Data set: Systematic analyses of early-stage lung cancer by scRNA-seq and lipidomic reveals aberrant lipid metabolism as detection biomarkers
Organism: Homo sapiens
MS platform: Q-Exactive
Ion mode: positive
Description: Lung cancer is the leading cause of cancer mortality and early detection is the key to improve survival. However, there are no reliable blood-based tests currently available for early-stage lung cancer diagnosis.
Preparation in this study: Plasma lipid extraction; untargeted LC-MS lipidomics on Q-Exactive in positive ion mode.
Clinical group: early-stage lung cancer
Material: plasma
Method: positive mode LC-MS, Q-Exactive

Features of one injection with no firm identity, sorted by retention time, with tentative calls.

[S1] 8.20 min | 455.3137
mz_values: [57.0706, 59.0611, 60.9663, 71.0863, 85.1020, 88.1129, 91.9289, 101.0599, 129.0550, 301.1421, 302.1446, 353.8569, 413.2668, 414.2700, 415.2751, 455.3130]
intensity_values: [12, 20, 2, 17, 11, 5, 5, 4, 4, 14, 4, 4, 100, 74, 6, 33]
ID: Tentative composition C27H44NaO4+. Confidence 0.58.
Structure candidates for C27H44O4 [M+Na]+, most likely first: 29% 1-O-hexadecyl 2-O-propan-2-yl benzene-1,2-dicarboxylate, CCCCCCCCCCCCCCCCOC(=O)c1ccccc1C(=O)OC(C)C; 71% none of these
Peaks: 57.0706 C4H9+; 71.0863 C5H11+; 85.1020 C6H13+; 129.0550 C6H9O3+; 301.1421 C16H22NaO4+ (C11H22 lost); 413.2668 C24H38NaO4+ (C3H6 lost); 455.3130 precursor

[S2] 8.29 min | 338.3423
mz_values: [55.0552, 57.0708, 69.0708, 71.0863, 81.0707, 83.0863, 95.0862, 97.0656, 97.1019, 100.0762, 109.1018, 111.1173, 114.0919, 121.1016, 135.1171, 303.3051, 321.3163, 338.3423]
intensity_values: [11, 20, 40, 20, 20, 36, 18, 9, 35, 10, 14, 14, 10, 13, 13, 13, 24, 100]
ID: Ion C22H44NO+, likely [M+H]+ of C22H43NO; structure open. Confidence 0.94.
Peaks: 55.0552 C4H7+; 57.0708 C4H9+; 69.0708 C5H9+; 71.0863 C5H11+; 81.0707 C6H9+; 83.0863 C6H11+; 95.0862 C7H11+; 97.0656 C6H9O+; 97.1019 C7H13+; 100.0762 C5H10NO+; 109.1018 C8H13+; 111.1173 C8H15+; 114.0919 C6H12NO+; 121.1016 C9H13+; 135.1171 C10H15+; 303.3051 C22H39+ (H2O + NH3 lost); 321.3163 C22H41O+ (NH3 lost); 338.3423 precursor

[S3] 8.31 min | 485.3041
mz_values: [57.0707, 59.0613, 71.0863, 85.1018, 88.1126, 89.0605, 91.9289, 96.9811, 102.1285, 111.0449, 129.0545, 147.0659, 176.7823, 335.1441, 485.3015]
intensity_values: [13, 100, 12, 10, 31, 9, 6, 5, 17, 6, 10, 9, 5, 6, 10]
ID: By mass alone: 111.0449 C6H7O2+, 102.1285 C6H16N+, 89.0605 C4H9O2+, 88.1126 C5H14N+, 85.1018 C6H13+, 71.0863 C5H11+, 59.0613 C2H7N2+, 57.0707 C4H9+. Formula candidates: C25H45N2O5S+, score 0.25. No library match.

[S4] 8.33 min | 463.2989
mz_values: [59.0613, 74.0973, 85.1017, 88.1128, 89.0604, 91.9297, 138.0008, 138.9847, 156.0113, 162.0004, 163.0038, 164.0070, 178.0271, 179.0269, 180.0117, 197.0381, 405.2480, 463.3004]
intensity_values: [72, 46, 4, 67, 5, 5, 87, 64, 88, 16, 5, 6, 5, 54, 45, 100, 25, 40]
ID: By mass alone: 89.0604 C4H9O2+, 88.1128 C5H14N+, 74.0973 C4H12N+, 59.0613 C2H7N2+. No confident formula. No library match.

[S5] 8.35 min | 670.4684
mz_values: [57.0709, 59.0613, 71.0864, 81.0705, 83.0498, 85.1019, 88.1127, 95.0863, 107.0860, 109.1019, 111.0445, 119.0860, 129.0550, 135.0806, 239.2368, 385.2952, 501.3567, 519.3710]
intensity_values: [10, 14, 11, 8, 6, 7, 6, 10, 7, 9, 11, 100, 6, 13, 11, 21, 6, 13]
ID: Ion C40H64NO7+, likely [M+NH4]+ of C40H60O7; structure open. Confidence 0.81.
Peaks: 57.0709 C4H9+; 71.0864 C5H11+; 81.0705 C6H9+; 83.0498 C5H7O+; 85.1019 C6H13+; 95.0863 C7H11+; 107.0860 C8H11+; 109.1019 C8H13+; 111.0445 C6H7O2+; 119.0860 C9H11+; 129.0550 C6H9O3+; 135.0806 C9H11O+; 239.2368 C16H31O+; 385.2952 C22H41O5+; 519.3710 C31H51O6+ (C9H13NO lost)

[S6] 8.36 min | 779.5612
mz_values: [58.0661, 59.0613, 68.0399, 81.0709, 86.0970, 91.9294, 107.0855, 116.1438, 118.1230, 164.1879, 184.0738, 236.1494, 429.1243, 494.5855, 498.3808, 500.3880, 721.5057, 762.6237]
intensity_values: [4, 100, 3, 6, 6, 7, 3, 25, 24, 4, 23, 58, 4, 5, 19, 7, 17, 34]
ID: By mass alone: 118.1230 C6H16NO+, 116.1438 C7H18N+, 86.0970 C5H12N+, 81.0709 C6H9+, 59.0613 C2H7N2+. No confident formula. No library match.

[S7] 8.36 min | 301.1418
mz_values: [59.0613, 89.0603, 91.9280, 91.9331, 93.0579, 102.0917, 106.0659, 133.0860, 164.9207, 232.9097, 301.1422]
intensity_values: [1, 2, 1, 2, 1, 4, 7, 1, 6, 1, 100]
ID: By mass alone: 106.0659 C7H8N+, 89.0603 C4H9O2+, 59.0613 C2H7N2+. No confident formula. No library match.

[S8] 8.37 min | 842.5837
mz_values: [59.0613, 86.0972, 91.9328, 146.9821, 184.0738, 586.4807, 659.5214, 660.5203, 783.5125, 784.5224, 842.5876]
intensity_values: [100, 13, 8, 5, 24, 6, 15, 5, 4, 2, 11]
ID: By mass alone: 86.0972 C5H12N+, 59.0613 C2H7N2+. No confident formula. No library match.

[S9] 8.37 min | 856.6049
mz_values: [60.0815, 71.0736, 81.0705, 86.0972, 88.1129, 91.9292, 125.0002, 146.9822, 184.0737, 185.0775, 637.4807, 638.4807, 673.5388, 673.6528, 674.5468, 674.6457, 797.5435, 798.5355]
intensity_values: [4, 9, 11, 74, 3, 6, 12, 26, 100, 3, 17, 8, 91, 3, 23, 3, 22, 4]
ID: Tentative composition C45H88NNaO10P+. Another ion of the same compound would help confirm this. Confidence 0.84.
Peaks: 60.0815 C3H10N+; 81.0705 C6H9+; 86.0972 C5H12N+; 146.9822 C2H5NaO4P+; 637.4807 C34H70O8P+; 638.4807 C33H69NO8P+

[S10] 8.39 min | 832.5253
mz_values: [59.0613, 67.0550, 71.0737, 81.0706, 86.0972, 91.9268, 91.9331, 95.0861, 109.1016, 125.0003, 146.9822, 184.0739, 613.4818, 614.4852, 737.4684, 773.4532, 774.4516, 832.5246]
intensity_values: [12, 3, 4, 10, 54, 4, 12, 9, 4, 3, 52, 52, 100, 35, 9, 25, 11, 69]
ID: Neutral losses: C3H9N to 773.4532. By mass alone: 95.0861 C7H11+, 86.0972 C5H12N+, 81.0706 C6H9+, 59.0613 C2H7N2+. No confident formula. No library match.

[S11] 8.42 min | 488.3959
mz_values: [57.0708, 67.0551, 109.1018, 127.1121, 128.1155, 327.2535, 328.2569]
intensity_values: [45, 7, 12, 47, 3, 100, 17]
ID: Tentative composition C27H54NO6+.
Peaks: 57.0708 C4H9+; 67.0551 C5H7+; 109.1018 C8H13+; 127.1121 C8H15O+; 327.2535 C19H35O4+ (C8H19NO2 lost)

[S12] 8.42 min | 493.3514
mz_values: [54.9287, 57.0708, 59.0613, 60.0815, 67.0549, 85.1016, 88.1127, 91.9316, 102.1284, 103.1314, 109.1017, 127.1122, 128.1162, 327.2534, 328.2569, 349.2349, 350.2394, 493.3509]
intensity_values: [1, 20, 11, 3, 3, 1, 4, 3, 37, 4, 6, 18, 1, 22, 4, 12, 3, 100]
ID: The ion is C27H50NaO6+. Confidence 0.99.
Peaks: 57.0708 C4H9+; 67.0549 C5H7+; 109.1017 C8H13+; 127.1122 C8H15O+; 349.2349 C19H34NaO4+ (C8H16O2 lost); 493.3509 precursor

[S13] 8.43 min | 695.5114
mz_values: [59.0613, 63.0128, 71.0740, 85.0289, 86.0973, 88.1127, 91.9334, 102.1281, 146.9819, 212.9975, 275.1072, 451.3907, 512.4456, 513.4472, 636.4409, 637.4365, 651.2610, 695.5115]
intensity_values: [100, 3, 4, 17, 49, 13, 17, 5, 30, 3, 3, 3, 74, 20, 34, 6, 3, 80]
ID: Ion C37H73N2NaO6P+, likely [M+Na]+ of C37H73N2O6P; structure open. Confidence 0.78.
Peaks: 59.0613 C2H7N2+; 85.0289 C4H5O2+; 86.0973 C5H12N+; 88.1127 C5H14N+; 102.1281 C6H16N+; 146.9819 C2H5NaO4P+; 636.4409 C34H64NNaO6P+ (C3H9N lost); 637.4365 C33H63N2NaO6P+ (C4H10 lost); 695.5115 precursor

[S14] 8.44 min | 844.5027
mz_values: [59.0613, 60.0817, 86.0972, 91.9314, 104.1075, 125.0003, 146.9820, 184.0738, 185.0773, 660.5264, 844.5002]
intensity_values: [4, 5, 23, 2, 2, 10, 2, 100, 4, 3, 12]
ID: By mass alone: 86.0972 C5H12N+, 60.0817 C3H10N+. No confident formula. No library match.

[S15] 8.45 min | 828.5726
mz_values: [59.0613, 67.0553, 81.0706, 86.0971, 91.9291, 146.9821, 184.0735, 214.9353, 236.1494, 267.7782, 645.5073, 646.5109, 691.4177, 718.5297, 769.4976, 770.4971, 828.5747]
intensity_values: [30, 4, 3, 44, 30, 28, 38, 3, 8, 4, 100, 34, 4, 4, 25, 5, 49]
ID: Tentatively the lipid PC 35:1;O2 (C43H84NO10P, [M+Na]+). Confidence 0.58.
Peaks: 67.0553 C5H7+; 86.0971 C5H12N+; 146.9821 C2H5NaO4P+; 236.1494 C10H22NO5+; 770.4971 C39H74NNaO10P+ (C4H10 lost); 828.5747 precursor

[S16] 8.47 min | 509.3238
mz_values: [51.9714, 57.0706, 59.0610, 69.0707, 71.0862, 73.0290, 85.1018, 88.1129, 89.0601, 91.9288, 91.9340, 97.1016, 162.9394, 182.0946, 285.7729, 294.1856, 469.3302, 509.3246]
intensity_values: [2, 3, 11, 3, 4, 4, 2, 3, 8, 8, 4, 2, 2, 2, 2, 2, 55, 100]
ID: Tentative composition C27H50KO6+.
Peaks: 57.0706 C4H9+; 69.0707 C5H9+; 71.0862 C5H11+; 73.0290 C3H5O2+; 85.1018 C6H13+; 509.3246 precursor

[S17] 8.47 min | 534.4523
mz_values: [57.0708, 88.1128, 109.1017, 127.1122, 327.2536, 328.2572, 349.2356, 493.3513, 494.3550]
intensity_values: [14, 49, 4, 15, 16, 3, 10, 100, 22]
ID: By mass alone: 88.1128 C5H14N+, 57.0708 C4H9+. No confident formula. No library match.

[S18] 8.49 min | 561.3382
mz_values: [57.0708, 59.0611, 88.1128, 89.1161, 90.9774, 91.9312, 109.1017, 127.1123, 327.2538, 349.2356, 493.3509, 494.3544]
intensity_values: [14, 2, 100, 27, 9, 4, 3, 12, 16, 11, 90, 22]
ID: By mass alone: 88.1128 C5H14N+, 57.0708 C4H9+. No confident formula. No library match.

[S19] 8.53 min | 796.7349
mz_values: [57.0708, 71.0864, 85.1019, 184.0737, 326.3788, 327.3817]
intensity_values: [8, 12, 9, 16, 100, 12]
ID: By mass alone: 85.1019 C6H13+, 71.0864 C5H11+, 57.0708 C4H9+. No confident formula. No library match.

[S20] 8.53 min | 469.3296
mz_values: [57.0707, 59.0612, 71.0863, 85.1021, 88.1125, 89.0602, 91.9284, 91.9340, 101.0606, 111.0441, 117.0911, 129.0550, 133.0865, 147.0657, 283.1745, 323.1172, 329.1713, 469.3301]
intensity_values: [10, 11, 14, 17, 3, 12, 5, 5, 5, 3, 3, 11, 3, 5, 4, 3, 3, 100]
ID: Tentative composition C28H46NaO4+. Another ion of the same compound would help confirm this. Confidence 0.55.
Peaks: 57.0707 C4H9+; 71.0863 C5H11+; 85.1021 C6H13+; 101.0606 C5H9O2+; 111.0441 C6H7O2+; 117.0911 C6H13O2+; 129.0550 C6H9O3+; 147.0657 C6H11O4+; 469.3301 precursor

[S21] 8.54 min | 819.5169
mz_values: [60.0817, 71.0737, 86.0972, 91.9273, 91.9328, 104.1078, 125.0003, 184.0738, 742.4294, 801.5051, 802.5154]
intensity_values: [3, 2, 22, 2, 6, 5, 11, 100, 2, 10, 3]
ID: By mass alone: 104.1078 C5H14NO+, 86.0972 C5H12N+. No confident formula. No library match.

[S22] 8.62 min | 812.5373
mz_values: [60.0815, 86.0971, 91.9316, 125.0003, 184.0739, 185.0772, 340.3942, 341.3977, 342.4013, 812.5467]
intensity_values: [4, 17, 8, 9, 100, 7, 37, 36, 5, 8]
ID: Tentative composition C44H77NO10P+. What was isolated is the M+2 isotope of that ion. Confidence 0.69.

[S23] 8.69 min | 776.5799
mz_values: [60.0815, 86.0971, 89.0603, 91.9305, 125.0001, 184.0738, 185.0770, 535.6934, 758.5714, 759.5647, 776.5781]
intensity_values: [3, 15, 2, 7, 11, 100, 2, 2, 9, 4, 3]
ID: Ion C42H83NO9P+, likely [M+H]+ of C42H82NO9P; structure open. Confidence 0.83.
Peaks: 86.0971 C5H12N+; 125.0001 C2H6O4P+; 184.0738 C5H15NO4P+; 758.5714 C42H81NO8P+ (H2O lost); 776.5781 precursor

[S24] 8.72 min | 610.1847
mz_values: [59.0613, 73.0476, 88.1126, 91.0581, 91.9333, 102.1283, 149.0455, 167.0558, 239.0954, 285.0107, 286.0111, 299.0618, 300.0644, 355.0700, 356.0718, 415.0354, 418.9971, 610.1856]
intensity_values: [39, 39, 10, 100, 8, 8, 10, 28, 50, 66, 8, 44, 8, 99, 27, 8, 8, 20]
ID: Reads as siloxane background ion. Confidence 0.95.

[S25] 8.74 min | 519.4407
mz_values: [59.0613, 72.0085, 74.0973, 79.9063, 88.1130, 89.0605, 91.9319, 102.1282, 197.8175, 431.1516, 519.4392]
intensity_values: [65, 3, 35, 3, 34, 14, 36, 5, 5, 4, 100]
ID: The ion is C31H60NaO4+. Another ion of the same compound would help confirm this. Some main peaks are unassigned, so the spectrum may be mixed.
